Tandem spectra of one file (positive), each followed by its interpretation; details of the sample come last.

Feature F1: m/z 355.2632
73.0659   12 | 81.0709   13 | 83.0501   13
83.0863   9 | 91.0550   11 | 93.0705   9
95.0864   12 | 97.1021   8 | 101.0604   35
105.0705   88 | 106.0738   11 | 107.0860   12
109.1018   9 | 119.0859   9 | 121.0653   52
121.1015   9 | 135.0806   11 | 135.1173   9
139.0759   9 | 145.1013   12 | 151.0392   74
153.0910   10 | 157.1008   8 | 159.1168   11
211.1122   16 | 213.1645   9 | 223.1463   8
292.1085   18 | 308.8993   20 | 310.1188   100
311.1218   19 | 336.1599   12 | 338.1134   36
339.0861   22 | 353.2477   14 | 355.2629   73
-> Ion formula probably C24H35O2+. May be an in-source fragment. Retention time: 8.4 min.

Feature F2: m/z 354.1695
73.0658   10 "C4H9O+" | 81.0707   14 "C6H9+" | 83.0499   13 "C5H7O+"
95.0863   16 "C7H11+" | 101.0605   40 "C5H9O2+" | 105.0705   100 "C8H9+"
106.0739   12 | 107.0863   15 "C8H11+" | 121.0652   79 "C8H9O+"
121.1018   12 "C9H13+" | 145.1012   15 "C11H13+" | 153.0912   11 "C9H13O2+"
157.1016   11 "C12H13+" | 197.1311   15 | 211.1121   32 "C15H15O+"
211.1495   11 "C16H19+" | 213.1639   15 "C16H21+" | 223.1459   13
225.1096   25 | 235.1481   12 "C18H19+" | 241.1037   13
245.1536   14 "C16H21O2+" | 253.1590   15 "C18H21O+" | 259.1696   10
271.1696   23 "C18H23O2+ (C3HNO2 lost)" | 281.1001   20 | 292.1079   16
293.1542   24 "C20H21O2+ (CH3NO2 lost)" | 294.1564   12 | 308.9005   22
309.2180   11 | 310.1189   99 | 335.2375   14
336.1614   15 "C21H22NO3+ (H2O lost)" | 338.1135   39 | 354.1664   37
-> Ion formula probably C21H24NO4+. This scan alone may not settle the call. Retention time: 8.4 min.

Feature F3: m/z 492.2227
60.0567   18 | 101.0606   14 "C5H9O2+" | 105.0707   14 "C8H9+"
115.0758   8 "C6H11O2+" | 121.0651   7 "C8H9O+" | 124.0399   11 "C6H6NO2+"
126.0551   7 "C6H8NO2+" | 135.0809   72 "C9H11O+" | 159.1171   17 "C12H15+"
161.1075   100 | 162.1110   10 | 173.0964   92 "C12H13O+"
174.0997   9 | 179.0348   13 "C9H7O4+" | 185.1329   14 "C14H17+"
187.1117   7 "C13H15O+" | 194.0452   26 "C9H8NO4+" | 195.0488   8
196.0612   61 "C9H10NO4+" | 197.0647   10 | 209.1168   14 "C12H17O3+"
211.1120   8 "C15H15O+" | 213.1277   9 "C15H17O+" | 214.0711   27 "C9H12NO5+"
227.0835   100 | 228.0877   9 | 239.1072   8 "C16H15O2+"
243.1374   7 "C16H19O2+" | 256.0819   21 "C11H14NO6+" | 318.1476   12 "C18H22O5+•"
325.1437   7 "C20H21O4+" | 328.1328   7 "C22H18NO2+" | 336.1583   14 "C18H24O6+•"
359.1398   9 | 364.1550   10 "C22H22NO4+" | 385.0914   7
-> Ion C25H34NO9+, likely [M+H]+ of C25H33NO9; structure open. This scan alone may not settle the call. Retention time: 8.5 min.

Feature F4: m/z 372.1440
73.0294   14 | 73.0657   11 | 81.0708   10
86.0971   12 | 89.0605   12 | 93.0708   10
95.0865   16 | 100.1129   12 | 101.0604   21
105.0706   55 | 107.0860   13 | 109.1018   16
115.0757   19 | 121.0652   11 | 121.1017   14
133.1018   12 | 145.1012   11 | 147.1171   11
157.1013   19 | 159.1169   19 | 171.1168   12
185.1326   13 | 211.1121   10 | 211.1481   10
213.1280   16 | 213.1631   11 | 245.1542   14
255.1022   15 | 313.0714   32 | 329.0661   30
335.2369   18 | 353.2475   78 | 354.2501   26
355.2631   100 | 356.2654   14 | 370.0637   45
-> Losses from the precursor: C3H9N to 313.0714. By mass alone: 171.1168 C13H15+, 159.1169 C12H15+, 157.1013 C12H13+, 147.1171 C11H15+, 145.1012 C11H13+, 133.1018 C10H13+, 121.1017 C9H13+, 109.1018 C8H13+, 107.0860 C8H11+, 105.0706 C8H9+, 101.0604 C5H9O2+, 100.1129 C6H14N+, 95.0865 C7H11+, 93.0708 C7H9+, 89.0605 C4H9O2+, 86.0971 C5H12N+, 81.0708 C6H9+, 73.0657 C4H9O+, 73.0294 C3H5O2+. Retention time: 8.5 min.

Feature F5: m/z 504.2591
73.0657   17 "C4H9O+" | 74.0975   14 "C4H12N+" | 89.0606   19
90.0921   15 "C4H12NO+" | 101.0606   34 "C5H9O2+" | 105.0705   18 "C8H9+"
115.0758   19 "C6H11O2+" | 126.0555   15 "C6H8NO2+" | 135.0810   14 "C9H11O+"
151.0391   75 "C8H7O3+" | 157.1011   17 "C12H13+" | 159.1168   18 "C12H15+"
170.0449   31 "C7H8NO4+" | 175.1234   100 | 185.1331   41 "C14H17+"
196.0612   30 "C9H10NO4+" | 211.1119   30 "C15H15O+" | 213.1277   54 "C15H17O+"
229.0804   19 | 239.1069   41 "C16H15O2+" | 241.1225   22 "C16H17O2+"
243.1374   21 "C16H19O2+" | 245.1539   24 "C16H21O2+" | 276.1536   23
307.2428   23 "C23H31+" | 318.1487   38 "C18H22O5+•" | 334.1445   14
335.2367   57 "C24H31O+" | 336.1602   65 | 337.1640   21
346.1438   22 "C19H22O6+•" | 353.2479   56 "C24H33O2+" | 364.1550   43 "C19H24O7+•"
410.2685   14 | 459.2934   30 | 502.3120   21
-> Ion formula probably C27H38NO8+. Another ion of the same compound would help confirm this. Retention time: 8.5 min.

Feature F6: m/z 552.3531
76.0403   21 "C2H6NO2+" | 101.0606   5 "C5H9O2+" | 105.0705   8 "C8H9+"
115.0759   6 "C6H11O2+" | 117.0551   89 "C5H9O3+" | 118.0584   5
121.0654   5 "C8H9O+" | 135.0809   17 "C9H11O+" | 158.0813   14 "C7H12NO3+"
159.1169   9 "C12H15+" | 173.0964   25 "C12H13O+" | 191.1072   5 "C12H15O2+"
199.1488   9 "C15H19+" | 209.1169   11 "C12H17O3+" | 209.1331   22 "C16H17+"
211.1476   5 "C16H19+" | 213.1641   13 "C16H21+" | 223.1481   4 "C17H19+"
227.0853   5 "C18H11+" | 227.1432   27 "C16H19O+" | 227.1782   7
241.1592   4 "C17H21O+" | 241.1950   4 "C18H25+" | 251.1276   12 "C14H19O4+"
273.1490   5 "C17H21O3+" | 307.1530   5 | 319.2424   43
320.2466   11 | 335.2369   6 | 337.2527   86
338.2563   22 | 353.2475   4 | 355.2645   5 "C24H35O2+"
412.2848   100 "C23H40O6+•" | 413.2880   29 | 436.1723   8
-> Ion formula probably C30H50NO8+. Another ion of the same compound would help confirm this. Retention time: 8.5 min.

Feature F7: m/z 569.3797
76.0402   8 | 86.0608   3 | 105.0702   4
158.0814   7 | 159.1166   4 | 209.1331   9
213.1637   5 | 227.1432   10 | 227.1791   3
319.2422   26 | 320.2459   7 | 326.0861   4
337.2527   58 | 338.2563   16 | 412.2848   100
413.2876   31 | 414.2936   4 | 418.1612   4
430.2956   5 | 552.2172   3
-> Ion C30H53N2O8+, likely [M+NH4]+ of C30H49NO8; structure open. Retention time: 8.5 min.

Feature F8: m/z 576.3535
73.0658   9 "C4H9O+" | 76.0403   29 "C2H6NO2+" | 89.0605   5
101.0603   11 "C5H9O2+" | 105.0707   9 "C8H9+" | 109.0287   9 "C6H5O2+"
115.0754   10 "C6H11O2+" | 129.0552   25 "C6H9O3+" | 135.0810   19 "C9H11O+"
158.0816   29 "C7H12NO3+" | 159.1170   10 "C12H15+" | 173.0965   18 "C12H13O+"
185.1325   13 "C14H17+" | 199.1490   11 "C15H19+" | 209.1166   10 "C12H17O3+"
209.1334   32 "C16H17+" | 211.1119   25 "C15H15O+" | 213.1283   24 "C15H17O+"
213.1644   19 "C16H21+" | 227.1433   34 "C16H19O+" | 227.1796   13 "C17H23+"
239.1068   25 "C16H15O2+" | 318.1491   12 "C18H22O5+•" | 319.2422   51 "C24H31+"
320.2467   16 | 336.1594   21 "C18H24O6+•" | 337.2530   100 "C24H33O+"
338.2560   21 | 346.1414   9 | 364.1537   13 "C19H24O7+•"
389.1238   9 | 412.2848   84 "C26H38NO3+" | 413.2869   24
470.2860   44 | 471.2916   34 | 574.3315   13
-> Ion formula probably C32H50NO8+. Another ion of the same compound would help confirm this. Retention time: 8.5 min.

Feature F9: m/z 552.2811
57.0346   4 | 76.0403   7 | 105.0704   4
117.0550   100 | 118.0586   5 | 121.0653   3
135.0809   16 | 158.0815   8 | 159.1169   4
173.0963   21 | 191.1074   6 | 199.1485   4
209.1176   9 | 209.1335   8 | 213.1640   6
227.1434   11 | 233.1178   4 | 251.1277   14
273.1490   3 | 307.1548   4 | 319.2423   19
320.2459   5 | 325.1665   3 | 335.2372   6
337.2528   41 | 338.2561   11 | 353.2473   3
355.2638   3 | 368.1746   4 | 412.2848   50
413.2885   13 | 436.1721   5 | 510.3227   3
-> Tentative formulas, best first: C28H42NO10+ (92% of fragment height). If C28H42NO10+: peaks explained: 412.2848 C26H38NO3+, 337.2528 C24H33O+, 335.2372 C24H31O+, 319.2423 C24H31+, 307.1548 C17H23O5+, 251.1277 C14H19O4+, 227.1434 C16H19O+, 213.1640 C16H21+, 209.1335 C16H17+, 209.1176 C12H17O3+, 199.1485 C15H19+, 191.1074 C12H15O2+, 173.0963 C12H13O+, 159.1169 C12H15+, 158.0815 C7H12NO3+, 135.0809 C9H11O+, 117.0550 C5H9O3+, 105.0704 C8H9+, 57.0346 C3H5O+. Retention time: 8.5 min.

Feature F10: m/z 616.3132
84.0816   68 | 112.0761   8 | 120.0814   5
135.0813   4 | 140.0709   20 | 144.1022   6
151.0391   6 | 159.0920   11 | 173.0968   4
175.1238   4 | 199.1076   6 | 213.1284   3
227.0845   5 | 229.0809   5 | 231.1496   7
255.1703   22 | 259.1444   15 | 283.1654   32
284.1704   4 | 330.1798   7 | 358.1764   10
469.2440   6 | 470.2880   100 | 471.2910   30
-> By mass alone: 159.0920 C10H11N2+, 84.0816 C5H10N+. Retention time: 8.5 min.

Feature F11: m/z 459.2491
73.0294   4 "C3H5O2+" | 89.0605   4 | 100.1129   5 "C6H14N+"
101.0605   5 "C5H9O2+" | 105.0704   6 "C8H9+" | 115.0759   10 "C6H11O2+"
135.0811   4 | 165.0544   5 "C9H9O3+" | 170.0451   29 "C7H8NO4+"
175.0364   9 "C5H7N2O5+" | 185.1323   9 "C14H17+" | 188.0558   6 "C7H10NO5+"
211.1118   9 "C15H15O+" | 213.1278   39 "C15H17O+" | 214.1313   9
239.1065   17 "C16H15O2+" | 275.1427   5 | 288.1385   12
293.1537   100 "C20H21O2+" | 294.1568   24 | 306.1498   5
316.1337   10 | 318.1494   24 | 319.1565   6 "C18H23O5+"
334.1437   24 "C18H22O6+•" | 335.1663   23 "C22H23O3+" | 336.1615   20
346.1437   11 "C22H20NO3+" | 348.1620   8 "C22H22NO3+" | 353.1748   30 "C22H25O4+"
354.1773   11 | 364.1541   23 "C22H22NO4+ (C3H13NO2 lost)" | 365.1591   6
378.1703   15 "C23H24NO4+ (C2H11NO2 lost)" | 396.1783   9 | 422.0598   4
-> Ion C25H35N2O6+, likely [M+NH4]+ of C25H31NO6; structure open. Retention time: 8.5 min.

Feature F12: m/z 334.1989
55.0553   5 "C4H7+" | 71.0503   4 "C4H7O+" | 73.0658   6 "C4H9O+"
81.0709   6 "C6H9+" | 83.0501   8 "C5H7O+" | 85.0655   3 "C5H9O+"
95.0863   5 "C7H11+" | 97.1020   19 "C7H13+" | 101.0605   12 "C5H9O2+"
105.0707   19 "C8H9+" | 111.0446   9 "C6H7O2+" | 113.0603   4 "C6H9O2+"
115.0395   4 "C5H7O3+" | 115.0759   10 "C6H11O2+" | 117.0552   5 "C5H9O3+"
121.0655   8 "C8H9O+" | 135.0812   4 "C9H11O+" | 137.0603   7 "C8H9O2+"
140.0346   18 "C6H6NO3+" | 143.0709   6 "C7H11O3+" | 147.1169   9 "C11H15+"
151.0756   3 "C9H11O2+" | 165.0910   5 "C10H13O2+" | 165.1275   8 "C11H17O+"
179.0707   7 "C10H11O3+" | 235.1314   10 "C12H20NaO3+ (C5H9NO lost)" | 251.0551   4
265.1224   3 | 275.1443   11 | 288.1387   4
289.0710   18 | 290.0753   4 | 295.1156   5
316.1334   21 | 317.1369   5 | 334.1992   100 "C17H29NNaO4+ precursor"
-> Ion C17H29NNaO4+, likely [M+Na]+ of C17H29NO4; structure open. Class: Carboxylic acids and derivatives. Another ion of the same compound would help confirm this. Retention time: 8.5 min.

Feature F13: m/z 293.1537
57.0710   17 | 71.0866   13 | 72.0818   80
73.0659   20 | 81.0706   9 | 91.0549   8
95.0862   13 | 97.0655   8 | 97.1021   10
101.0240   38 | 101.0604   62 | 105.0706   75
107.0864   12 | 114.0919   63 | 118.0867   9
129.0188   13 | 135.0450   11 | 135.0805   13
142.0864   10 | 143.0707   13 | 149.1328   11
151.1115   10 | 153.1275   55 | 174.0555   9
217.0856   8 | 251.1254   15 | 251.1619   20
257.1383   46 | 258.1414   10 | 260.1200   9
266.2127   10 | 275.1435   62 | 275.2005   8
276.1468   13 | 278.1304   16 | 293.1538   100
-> Losses from the precursor: H2O to 275.1435. By mass alone: 118.0867 C5H12NO2+, 107.0864 C8H11+, 105.0706 C8H9+, 101.0604 C5H9O2+, 101.0240 C4H5O3+, 97.1021 C7H13+, 97.0655 C6H9O+, 95.0862 C7H11+, 91.0549 C7H7+, 81.0706 C6H9+, 73.0659 C4H9O+, 72.0818 C4H10N+, 71.0866 C5H11+, 57.0710 C4H9+. Retention time: 8.6 min.

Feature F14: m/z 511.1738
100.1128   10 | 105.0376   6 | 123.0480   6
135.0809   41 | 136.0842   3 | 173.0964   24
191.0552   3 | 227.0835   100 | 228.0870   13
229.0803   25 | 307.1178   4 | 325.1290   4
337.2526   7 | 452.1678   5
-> By mass alone: 100.1128 C6H14N+. Tentative formulas, best first: C23H31N2O9S+ (89% of fragment height). Retention time: 8.6 min.

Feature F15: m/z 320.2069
55.0553   4 | 69.0710   4 | 83.0500   4 "C5H7O+"
97.1020   83 "C7H13+" | 98.1053   6 | 101.0604   6 "C5H9O2+"
105.0706   100 "C8H9+" | 106.0739   7 | 111.0446   29 "C6H7O2+"
115.0759   4 | 115.1122   14 "C7H15O+" | 129.0552   71 "C6H9O3+"
130.0584   5 | 143.0703   4 | 175.1331   9 "C9H19O3+"
-> Ion formula probably C15H30NO6+. Retention time: 8.6 min.

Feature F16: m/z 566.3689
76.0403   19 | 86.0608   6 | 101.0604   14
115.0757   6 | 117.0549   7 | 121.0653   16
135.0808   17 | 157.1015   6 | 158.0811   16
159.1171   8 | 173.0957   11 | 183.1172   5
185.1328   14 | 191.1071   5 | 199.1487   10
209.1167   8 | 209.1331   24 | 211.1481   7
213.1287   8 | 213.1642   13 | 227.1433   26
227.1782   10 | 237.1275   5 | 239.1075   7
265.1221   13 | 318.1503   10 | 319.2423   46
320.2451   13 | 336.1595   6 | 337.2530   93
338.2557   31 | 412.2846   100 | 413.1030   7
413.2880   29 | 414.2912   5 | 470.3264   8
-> By mass alone: 159.1171 C12H15+, 157.1015 C12H13+, 117.0549 C5H9O3+, 101.0604 C5H9O2+, 86.0608 C4H8NO+, 76.0403 C2H6NO2+. Retention time: 8.6 min.

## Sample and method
Sample origin: Fusarium fujikuroi
MS platform: Q Exactive
Material: culture extract
Treatment: unconditioned medium control
Medium: low-nitrogen ICI medium (6 mM NH4NO3)
Data set: Fusarium
Keywords: Co-Culture 10% ICI 100% ICI
Accession: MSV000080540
